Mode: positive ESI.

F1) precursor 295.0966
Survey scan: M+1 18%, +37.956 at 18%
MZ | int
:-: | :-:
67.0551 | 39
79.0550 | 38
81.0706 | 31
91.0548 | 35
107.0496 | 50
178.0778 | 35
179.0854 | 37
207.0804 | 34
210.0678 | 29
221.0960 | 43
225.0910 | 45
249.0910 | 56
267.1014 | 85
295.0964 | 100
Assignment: Ion formula C18H15O4+; adduct and structure open. Confidence 1.00. RT = 209 s CE 60.
Assigned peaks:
67.0551 C5H7+
79.0550 C6H7+
81.0706 C6H9+
91.0548 C7H7+
107.0496 C7H7O+ (C11H8O3 lost)
178.0778 C14H10+•
210.0678 C14H10O2+•
295.0964 C18H15O4+ precursor

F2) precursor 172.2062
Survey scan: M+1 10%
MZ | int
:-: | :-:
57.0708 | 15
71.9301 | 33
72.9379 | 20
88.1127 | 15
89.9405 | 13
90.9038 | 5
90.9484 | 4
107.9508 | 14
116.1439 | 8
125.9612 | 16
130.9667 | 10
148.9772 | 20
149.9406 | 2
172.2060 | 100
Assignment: Tentative composition C11H26N+. RT = 211 s CE 60.

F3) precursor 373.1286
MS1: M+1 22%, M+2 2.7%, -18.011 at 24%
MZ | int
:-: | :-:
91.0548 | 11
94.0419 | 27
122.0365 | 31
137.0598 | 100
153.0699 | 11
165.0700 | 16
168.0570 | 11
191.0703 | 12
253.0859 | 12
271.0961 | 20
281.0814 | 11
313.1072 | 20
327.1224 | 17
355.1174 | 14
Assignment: Tentative composition C20H21O7+. Confidence 0.86. RT = 211 s CE 60.
Assigned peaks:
91.0548 C7H7+
94.0419 C6H6O+•
122.0365 C7H6O2+•
137.0598 C8H9O2+
153.0699 C12H9+
165.0700 C13H9+
168.0570 C12H8O+•
191.0703 C11H11O3+ (C9H10O4 lost)
281.0814 C17H13O4+ (C3H8O3 lost)

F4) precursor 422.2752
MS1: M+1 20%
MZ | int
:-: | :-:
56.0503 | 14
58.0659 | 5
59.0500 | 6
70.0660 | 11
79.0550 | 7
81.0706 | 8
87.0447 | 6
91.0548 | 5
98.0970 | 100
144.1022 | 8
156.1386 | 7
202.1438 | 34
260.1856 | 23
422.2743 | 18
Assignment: Small ions: 156.1386 C9H18NO+, 144.1022 C7H14NO2+, 98.0970 C6H12N+, 87.0447 C4H7O2+, 81.0706 C6H9+, 79.0550 C6H7+, 70.0660 C4H8N+, 59.0500 C3H7O+, 58.0659 C3H8N+. No confident formula. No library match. RT = 211 s CE 60.

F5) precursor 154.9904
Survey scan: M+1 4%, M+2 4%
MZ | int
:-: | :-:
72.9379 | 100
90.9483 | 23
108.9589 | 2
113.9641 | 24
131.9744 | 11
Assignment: Reads as inorganic or metal-containing ion. Confidence 0.80. RT = 213 s CE 60.

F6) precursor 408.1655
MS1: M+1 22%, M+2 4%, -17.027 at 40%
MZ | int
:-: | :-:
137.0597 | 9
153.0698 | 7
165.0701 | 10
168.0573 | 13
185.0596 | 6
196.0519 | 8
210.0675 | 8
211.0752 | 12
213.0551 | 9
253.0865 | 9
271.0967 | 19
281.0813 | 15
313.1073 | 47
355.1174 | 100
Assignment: Ion C20H26NO8+, likely [M+NH4]+ of C20H22O8; structure open. RT = 213 s CE 60.

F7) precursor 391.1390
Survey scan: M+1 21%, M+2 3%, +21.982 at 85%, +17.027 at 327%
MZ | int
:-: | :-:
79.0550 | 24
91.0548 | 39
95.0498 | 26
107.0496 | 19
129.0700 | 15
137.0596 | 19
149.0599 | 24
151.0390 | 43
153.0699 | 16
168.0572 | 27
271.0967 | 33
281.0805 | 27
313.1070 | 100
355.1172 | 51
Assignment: Tentative composition C20H23O8+. Confidence 0.69. RT = 215 s CE 60.
Assigned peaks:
79.0550 C6H7+
91.0548 C7H7+
95.0498 C6H7O+
107.0496 C7H7O+
129.0700 C10H9+
137.0596 C8H9O2+
149.0599 C9H9O2+
151.0390 C8H7O3+
153.0699 C12H9+
168.0572 C12H8O+•

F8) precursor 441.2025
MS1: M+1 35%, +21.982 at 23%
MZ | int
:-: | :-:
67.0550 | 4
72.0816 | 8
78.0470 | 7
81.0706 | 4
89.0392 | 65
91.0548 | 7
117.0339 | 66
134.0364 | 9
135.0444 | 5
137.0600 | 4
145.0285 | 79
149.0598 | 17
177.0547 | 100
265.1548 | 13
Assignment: [M+H]+ of C24H28N2O6, probably Diferuloyl putrescine, COc1cc(C=CC(=O)NCCCCNC(=O)C=Cc2ccc(O)c(OC)c2)ccc1O. Likely class: Cinnamic acids and derivatives. Confidence 0.83. RT = 217 s CE 60.
Assigned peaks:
72.0816 C4H10N+
89.0392 C7H5+
91.0548 C7H7+ benzyl/tropylium
117.0339 C8H5O+
135.0444 C8H7O2+
145.0285 C9H5O2+
149.0598 C9H9O2+ (*C=Cc1ccc(O)c(OC)c1)
177.0547 C10H9O3+ feruloyl acylium
Structure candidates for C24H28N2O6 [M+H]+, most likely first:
Diferuloyl putrescine, COc1cc(C=CC(=O)NCCCCNC(=O)C=Cc2ccc(O)c(OC)c2)ccc1O: 0.83
none of these: 0.17

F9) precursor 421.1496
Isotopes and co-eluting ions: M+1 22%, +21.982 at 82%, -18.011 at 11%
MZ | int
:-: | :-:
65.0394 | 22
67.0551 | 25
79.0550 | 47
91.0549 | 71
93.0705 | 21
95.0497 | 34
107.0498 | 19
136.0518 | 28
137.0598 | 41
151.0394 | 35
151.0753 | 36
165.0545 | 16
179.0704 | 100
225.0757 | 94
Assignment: Tentative composition C21H25O9+. Confidence 0.65. RT = 217 s CE 60.
Assigned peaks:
65.0394 C5H5+
67.0551 C5H7+
79.0550 C6H7+
91.0549 C7H7+
93.0705 C7H9+
95.0497 C6H7O+
107.0498 C7H7O+
136.0518 C8H8O2+•
137.0598 C8H9O2+
151.0394 C8H7O3+
151.0753 C9H11O2+
165.0545 C9H9O3+
179.0704 C10H11O3+

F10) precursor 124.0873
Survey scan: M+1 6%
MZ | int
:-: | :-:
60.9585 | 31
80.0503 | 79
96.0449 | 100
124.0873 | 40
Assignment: Ion formula C6H10N3+; adduct and structure open. This scan alone may not settle the call. RT = 218 s CE 60.

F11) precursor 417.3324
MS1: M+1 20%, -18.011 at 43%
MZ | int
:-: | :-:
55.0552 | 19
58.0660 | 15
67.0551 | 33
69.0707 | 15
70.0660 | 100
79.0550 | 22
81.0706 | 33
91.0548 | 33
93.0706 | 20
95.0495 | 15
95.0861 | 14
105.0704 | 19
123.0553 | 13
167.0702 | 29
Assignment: Tentative composition C22H45N2O5+. This ion alone may not settle the call. Confidence 0.79. RT = 220 s CE 60.
Assigned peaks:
55.0552 C4H7+
58.0660 C3H8N+
67.0551 C5H7+
69.0707 C5H9+
70.0660 C4H8N+
79.0550 C6H7+
81.0706 C6H9+
91.0548 C7H7+
93.0706 C7H9+
95.0495 C6H7O+
95.0861 C7H11+
105.0704 C8H9+
123.0553 C6H7N2O+
167.0702 C9H11O3+

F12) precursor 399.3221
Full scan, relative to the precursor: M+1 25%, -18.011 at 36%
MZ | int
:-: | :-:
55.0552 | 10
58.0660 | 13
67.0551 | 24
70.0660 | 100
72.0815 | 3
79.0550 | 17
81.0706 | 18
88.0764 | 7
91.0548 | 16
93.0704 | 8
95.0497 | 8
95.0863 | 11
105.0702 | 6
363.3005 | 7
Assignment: Ion C22H43N2O4+, likely [M+H]+ of C22H42N2O4; structure open. Confidence 0.87. RT = 224 s CE 60.
Assigned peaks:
55.0552 C4H7+
58.0660 C3H8N+
67.0551 C5H7+
70.0660 C4H8N+
79.0550 C6H7+
81.0706 C6H9+
88.0764 C4H10NO+
91.0548 C7H7+
93.0704 C7H9+
95.0497 C6H7O+
95.0863 C7H11+
105.0702 C8H9+

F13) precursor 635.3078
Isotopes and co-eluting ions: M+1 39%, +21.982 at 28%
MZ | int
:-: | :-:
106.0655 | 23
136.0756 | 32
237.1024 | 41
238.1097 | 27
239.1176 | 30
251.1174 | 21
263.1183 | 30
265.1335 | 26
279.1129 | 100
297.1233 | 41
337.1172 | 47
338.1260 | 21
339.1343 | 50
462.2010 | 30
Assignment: Small ions: 106.0655 C7H8N+. No confident formula. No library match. RT = 224 s CE 60.

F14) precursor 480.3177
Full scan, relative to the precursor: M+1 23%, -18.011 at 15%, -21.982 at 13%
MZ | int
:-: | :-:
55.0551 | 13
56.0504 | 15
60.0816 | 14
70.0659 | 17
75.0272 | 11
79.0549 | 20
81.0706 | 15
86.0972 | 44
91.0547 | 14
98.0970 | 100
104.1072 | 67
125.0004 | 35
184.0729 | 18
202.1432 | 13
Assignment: Small ions: 104.1072 C5H14NO+, 98.0970 C6H12N+, 91.0547 C7H7+, 86.0972 C5H12N+, 81.0706 C6H9+, 79.0549 C6H7+, 70.0659 C4H8N+, 60.0816 C3H10N+. Possible markers: 104.1072 (choline), 70.0659 (proline immonium). No confident formula. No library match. RT = 226 s CE 60.

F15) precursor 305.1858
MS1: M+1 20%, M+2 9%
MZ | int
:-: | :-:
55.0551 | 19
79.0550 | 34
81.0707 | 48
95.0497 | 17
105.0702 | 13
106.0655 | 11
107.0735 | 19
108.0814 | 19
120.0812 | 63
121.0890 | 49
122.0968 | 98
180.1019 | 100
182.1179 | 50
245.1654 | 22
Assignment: Precursor loses C2H4O2 to 245.1654. Small ions: 122.0968 C8H12N+, 120.0812 C8H10N+, 108.0814 C7H10N+, 106.0655 C7H8N+, 105.0702 C8H9+, 95.0497 C6H7O+, 81.0707 C6H9+, 79.0550 C6H7+. Possible markers: 120.0812 (phenylalanine immonium). No confident formula. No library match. RT = 233 s CE 60.

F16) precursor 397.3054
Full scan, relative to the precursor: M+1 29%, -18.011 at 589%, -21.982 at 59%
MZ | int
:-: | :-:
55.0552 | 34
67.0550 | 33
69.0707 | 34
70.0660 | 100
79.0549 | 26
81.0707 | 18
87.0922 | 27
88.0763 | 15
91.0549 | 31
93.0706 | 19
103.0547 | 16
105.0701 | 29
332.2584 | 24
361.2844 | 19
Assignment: Tentative composition C22H41N2O4+. Confidence 0.69. RT = 237 s CE 60.
Assigned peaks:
55.0552 C4H7+
67.0550 C5H7+
69.0707 C5H9+
70.0660 C4H8N+
79.0549 C6H7+
81.0707 C6H9+
87.0922 C4H11N2+
88.0763 C4H10NO+
91.0549 C7H7+
93.0706 C7H9+
103.0547 C8H7+
105.0701 C8H9+

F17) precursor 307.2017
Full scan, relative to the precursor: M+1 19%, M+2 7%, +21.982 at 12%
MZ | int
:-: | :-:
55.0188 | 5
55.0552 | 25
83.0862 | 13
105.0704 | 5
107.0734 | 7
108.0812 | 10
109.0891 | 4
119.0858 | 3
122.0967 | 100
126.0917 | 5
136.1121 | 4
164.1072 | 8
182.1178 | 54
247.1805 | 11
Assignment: Tentative composition C17H27N2O3+. Confidence 0.51. RT = 237 s CE 60.
Assigned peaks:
55.0188 C3H3O+
55.0552 C4H7+
83.0862 C6H11+
105.0704 C8H9+
108.0812 C7H10N+ (C10H17NO3 lost)
122.0967 C8H12N+ (C9H15NO3 lost)
126.0917 C7H12NO+ (C10H15NO2 lost)
136.1121 C9H14N+ (C8H13NO3 lost)
164.1072 C10H14NO+ (C7H13NO2 lost)
182.1178 C10H16NO2+ (C7H11NO lost)

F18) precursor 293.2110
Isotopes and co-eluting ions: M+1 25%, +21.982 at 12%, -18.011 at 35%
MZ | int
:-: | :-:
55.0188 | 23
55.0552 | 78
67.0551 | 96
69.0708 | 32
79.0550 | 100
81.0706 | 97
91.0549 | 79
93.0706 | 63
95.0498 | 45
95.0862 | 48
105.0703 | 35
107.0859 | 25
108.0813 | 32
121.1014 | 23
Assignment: Ion C18H29O3+, likely [M+H]+ of C18H28O3; structure open. Confidence 0.70. RT = 237 s CE 60.
Assigned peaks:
55.0188 C3H3O+
55.0552 C4H7+
67.0551 C5H7+
69.0708 C5H9+
79.0550 C6H7+
81.0706 C6H9+
91.0549 C7H7+
93.0706 C7H9+
95.0498 C6H7O+ (C12H22O2 lost)
95.0862 C7H11+ (C11H18O3 lost)
105.0703 C8H9+ (C10H20O3 lost)
107.0859 C8H11+ (C10H18O3 lost)
121.1014 C9H13+ (C9H16O3 lost)

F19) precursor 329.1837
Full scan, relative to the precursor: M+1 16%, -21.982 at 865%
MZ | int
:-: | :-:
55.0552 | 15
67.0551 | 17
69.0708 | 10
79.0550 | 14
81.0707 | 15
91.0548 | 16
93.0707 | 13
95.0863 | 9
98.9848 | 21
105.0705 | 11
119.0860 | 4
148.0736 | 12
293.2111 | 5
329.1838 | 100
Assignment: Small ions: 119.0860 C9H11+, 105.0705 C8H9+, 95.0863 C7H11+, 93.0707 C7H9+, 91.0548 C7H7+, 81.0707 C6H9+, 79.0550 C6H7+, 69.0708 C5H9+. Possible markers: 91.0548 (benzyl or tropylium). No confident formula. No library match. RT = 239 s CE 60.

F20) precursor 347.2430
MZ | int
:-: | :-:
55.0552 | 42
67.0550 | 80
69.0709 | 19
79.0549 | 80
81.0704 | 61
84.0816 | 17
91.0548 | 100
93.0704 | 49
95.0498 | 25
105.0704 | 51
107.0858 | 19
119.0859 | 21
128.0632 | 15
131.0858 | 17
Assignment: Small ions: 131.0858 C10H11+, 119.0859 C9H11+, 107.0858 C8H11+, 105.0704 C8H9+, 95.0498 C6H7O+, 93.0704 C7H9+, 91.0548 C7H7+, 84.0816 C5H10N+, 81.0704 C6H9+, 79.0549 C6H7+, 67.0550 C5H7+. Possible markers: 91.0548 (benzyl or tropylium), 84.0816 (lysine or pipecolate immonium). No confident formula. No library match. The spectrum may be mixed. RT = 241 s CE 60.

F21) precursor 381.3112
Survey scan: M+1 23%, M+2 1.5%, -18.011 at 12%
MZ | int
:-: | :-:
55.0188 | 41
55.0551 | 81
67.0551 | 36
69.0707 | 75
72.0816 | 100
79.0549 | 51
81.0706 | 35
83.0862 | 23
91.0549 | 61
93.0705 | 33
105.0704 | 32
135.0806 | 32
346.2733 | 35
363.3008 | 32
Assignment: Tentative composition C22H41N2O3+. Confidence 0.88. RT = 241 s CE 60.
Assigned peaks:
55.0188 C3H3O+
55.0551 C4H7+
67.0551 C5H7+
69.0707 C5H9+
72.0816 C4H10N+
79.0549 C6H7+
81.0706 C6H9+
83.0862 C6H11+
91.0549 C7H7+
93.0705 C7H9+
105.0704 C8H9+
135.0806 C9H11O+

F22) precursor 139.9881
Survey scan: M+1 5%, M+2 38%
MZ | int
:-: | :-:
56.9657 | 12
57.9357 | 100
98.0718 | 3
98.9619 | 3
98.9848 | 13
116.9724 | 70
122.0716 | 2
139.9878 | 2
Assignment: Reads as inorganic or metal-containing ion. Confidence 0.80. RT = 241 s CE 60.

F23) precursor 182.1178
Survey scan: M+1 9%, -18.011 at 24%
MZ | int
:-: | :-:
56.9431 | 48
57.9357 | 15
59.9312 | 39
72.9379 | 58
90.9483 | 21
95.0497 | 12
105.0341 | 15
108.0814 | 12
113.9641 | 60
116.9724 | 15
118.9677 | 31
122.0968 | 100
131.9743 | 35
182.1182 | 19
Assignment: Tentative composition C10H16NO2+. Some main peaks are unassigned, so the spectrum may be mixed. RT = 242 s CE 60.

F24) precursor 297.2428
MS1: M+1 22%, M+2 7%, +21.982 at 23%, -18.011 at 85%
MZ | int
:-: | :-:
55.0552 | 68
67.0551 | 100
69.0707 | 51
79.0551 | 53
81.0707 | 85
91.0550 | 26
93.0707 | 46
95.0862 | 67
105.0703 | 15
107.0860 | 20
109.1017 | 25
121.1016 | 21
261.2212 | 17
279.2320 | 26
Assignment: A weak lead: FA 18:1;O2, C18H34O4, [M+H-H2O]+. Confidence 0.54. RT = 244 s CE 60.
Assigned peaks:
55.0552 C4H7+
67.0551 C5H7+
69.0707 C5H9+
79.0551 C6H7+
81.0707 C6H9+
91.0550 C7H7+
93.0707 C7H9+
95.0862 C7H11+
105.0703 C8H9+ (C10H24O3 lost)
107.0860 C8H11+ (C10H22O3 lost)
109.1017 C8H13+ (C10H20O3 lost)
121.1016 C9H13+ (C9H20O3 lost)

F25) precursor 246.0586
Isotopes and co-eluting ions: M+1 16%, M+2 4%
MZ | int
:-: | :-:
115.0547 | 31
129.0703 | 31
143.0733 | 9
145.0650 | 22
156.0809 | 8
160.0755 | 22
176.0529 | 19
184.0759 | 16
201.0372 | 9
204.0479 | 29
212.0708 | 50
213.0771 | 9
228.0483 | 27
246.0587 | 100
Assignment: Precursor loses H2O to 228.0483, H2S to 212.0708, C2H2O to 204.0479, CH3NO to 201.0372. Small ions: 145.0650 C10H9O+, 129.0703 C10H9+, 115.0547 C9H7+. No confident formula. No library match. RT = 244 s CE 60.

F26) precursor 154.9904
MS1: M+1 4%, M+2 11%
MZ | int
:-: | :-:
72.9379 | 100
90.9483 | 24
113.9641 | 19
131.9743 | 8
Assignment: Reads as inorganic or metal-containing ion. Confidence 0.80. RT = 248 s CE 60.

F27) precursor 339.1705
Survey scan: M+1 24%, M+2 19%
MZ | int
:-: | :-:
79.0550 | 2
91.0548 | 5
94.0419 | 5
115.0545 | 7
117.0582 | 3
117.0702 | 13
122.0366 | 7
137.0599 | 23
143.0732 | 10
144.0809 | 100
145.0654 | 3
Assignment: Ion C20H23N2O3+, likely [M+H]+ of C20H22N2O3; structure open. Confidence 0.89. RT = 252 s CE 60.
Assigned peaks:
91.0548 C7H7+
115.0545 C9H7+
117.0702 C9H9+
137.0599 C8H9O2+
143.0732 C10H9N+•
144.0809 C10H10N+ (C10H13NO3 lost)
Structure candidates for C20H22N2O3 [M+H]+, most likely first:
COc1cc(CCC(=O)NCCc2c[nH]c3ccccc23)ccc1O (in silico): 0.18
none of these: 0.82

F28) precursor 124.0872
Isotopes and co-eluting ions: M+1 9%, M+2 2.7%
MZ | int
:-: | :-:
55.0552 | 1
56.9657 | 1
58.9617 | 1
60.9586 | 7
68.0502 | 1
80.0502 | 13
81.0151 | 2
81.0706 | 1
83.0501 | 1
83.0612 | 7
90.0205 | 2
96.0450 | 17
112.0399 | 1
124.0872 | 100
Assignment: Ion formula C6H10N3+; adduct and structure open. This scan alone may not settle the call. RT = 255 s CE 60.

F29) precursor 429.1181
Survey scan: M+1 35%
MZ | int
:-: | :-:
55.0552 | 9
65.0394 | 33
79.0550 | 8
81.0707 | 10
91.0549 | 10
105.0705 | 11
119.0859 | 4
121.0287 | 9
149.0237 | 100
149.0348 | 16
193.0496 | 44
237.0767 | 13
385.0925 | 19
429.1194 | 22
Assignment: Ion C22H21O9+, likely [M+H]+ of C22H20O9; structure open. Confidence 0.72. RT = 257 s CE 60.
Assigned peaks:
55.0552 C4H7+
65.0394 C5H5+
79.0550 C6H7+
81.0707 C6H9+
91.0549 C7H7+
105.0705 C8H9+
119.0859 C9H11+
121.0287 C7H5O2+
149.0237 C8H5O3+
193.0496 C10H9O4+
237.0767 C12H13O5+ (C10H8O4 lost)
385.0925 C20H17O8+ (C2H4O lost)
429.1194 C22H21O9+ precursor
Structure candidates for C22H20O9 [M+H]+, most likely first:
O=C1OCCOCCOC(=O)c2ccc(cc2)C(=O)OCCOC(=O)c2ccc1cc2: 0.14
O=C1OCCOCCOC(=O)c2ccccc2C(=O)OCCOC(=O)c2ccccc21: 0.13
O=C1OCCOCCOC(=O)c2cccc(c2)C(=O)OCCOC(=O)c2cccc1c2: 0.12
none of these: 0.61

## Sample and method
Organism or sample type: Rattus norvegicus
MS platform: Thermo Q Exactive Orbitrap
This injection: material: feces; time: 2 weeks; treatment: normal saline (CCl4 model control); health: CCl4-induced liver fibrosis; sample source: normal saline; chromatography: Reversed phase; ACQUITY UPLC HSS T3 (100 x 2.1mm, 1.8um)
Project: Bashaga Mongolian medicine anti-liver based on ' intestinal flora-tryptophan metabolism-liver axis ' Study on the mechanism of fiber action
